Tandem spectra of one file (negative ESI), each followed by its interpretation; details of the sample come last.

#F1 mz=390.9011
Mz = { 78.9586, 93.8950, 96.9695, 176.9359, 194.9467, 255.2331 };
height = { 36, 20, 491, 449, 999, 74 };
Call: Likely inorganic or metal-containing ion.

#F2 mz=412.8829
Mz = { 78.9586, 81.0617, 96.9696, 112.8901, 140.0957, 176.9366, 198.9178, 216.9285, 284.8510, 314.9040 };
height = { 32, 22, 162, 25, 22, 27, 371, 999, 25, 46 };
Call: Likely inorganic or metal-containing ion.

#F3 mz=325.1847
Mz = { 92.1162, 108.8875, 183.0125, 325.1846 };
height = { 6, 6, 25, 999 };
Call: Tentative composition C18H29O3S-. Likely class: Benzene and substituted derivatives.
Candidates for C18H30O3S [M-H]-, with the chance of each: Dodecylbenzenesulfonic acid, CCCCCCCCCCCCc1ccc(S(=O)(=O)O)cc1: 0.30 | 4-dodecan-3-ylbenzenesulfonic acid, CCCCCCCCCC(CC)c1ccc(S(=O)(=O)O)cc1: 0.04 | none of these: 0.66
Assigned peaks: 183.0125 C8H7O3S- | 325.1846 C18H29O3S- (precursor)

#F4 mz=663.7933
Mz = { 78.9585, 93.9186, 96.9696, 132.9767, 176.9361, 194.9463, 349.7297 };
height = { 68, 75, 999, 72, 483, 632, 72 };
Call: Likely inorganic or metal-containing ion.

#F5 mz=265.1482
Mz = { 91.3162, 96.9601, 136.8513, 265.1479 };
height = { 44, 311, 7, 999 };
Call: C12H25O4S-; most likely C12H26O4S as [M-H]-. No structure assigned. A better scan would help confirm this.
Candidates for C12H26O4S [M-H]-, with the chance of each: Dodecyl sulfate, CCCCCCCCCCCCOS(=O)(=O)O: 0.26 | dodecan-5-yl hydrogen sulfate, CCCCCCCC(CCCC)OS(=O)(=O)O: 0.04 | dodecan-4-yl hydrogen sulfate, CCCCCCCCC(CCC)OS(=O)(=O)O: 0.03 | dodecan-6-yl hydrogen sulfate, CCCCCCC(CCCCC)OS(=O)(=O)O: 0.03 | none of these: 0.64
Assigned peaks: 96.9601 HO4S- | 265.1479 C12H25O4S- (precursor)

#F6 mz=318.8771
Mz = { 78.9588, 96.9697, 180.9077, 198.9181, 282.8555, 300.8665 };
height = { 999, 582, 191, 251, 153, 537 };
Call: Likely inorganic or metal-containing ion.

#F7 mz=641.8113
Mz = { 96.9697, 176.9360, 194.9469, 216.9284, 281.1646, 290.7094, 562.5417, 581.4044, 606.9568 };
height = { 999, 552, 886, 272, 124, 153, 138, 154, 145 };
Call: Likely inorganic or metal-containing ion.

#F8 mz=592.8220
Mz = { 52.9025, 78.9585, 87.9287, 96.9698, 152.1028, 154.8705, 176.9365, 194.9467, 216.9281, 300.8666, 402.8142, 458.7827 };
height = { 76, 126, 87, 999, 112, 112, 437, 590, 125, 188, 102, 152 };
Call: Likely inorganic or metal-containing ion.

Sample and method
Sample origin: Homo sapiens
Acquired on: Thermo Q Exactive Orbitrap
Extract: butanol-methanol (1:1)
Strain: LNCaP AI
Method: negative polarity, reversed-phase C18
Material: LNCaP AI cells
Run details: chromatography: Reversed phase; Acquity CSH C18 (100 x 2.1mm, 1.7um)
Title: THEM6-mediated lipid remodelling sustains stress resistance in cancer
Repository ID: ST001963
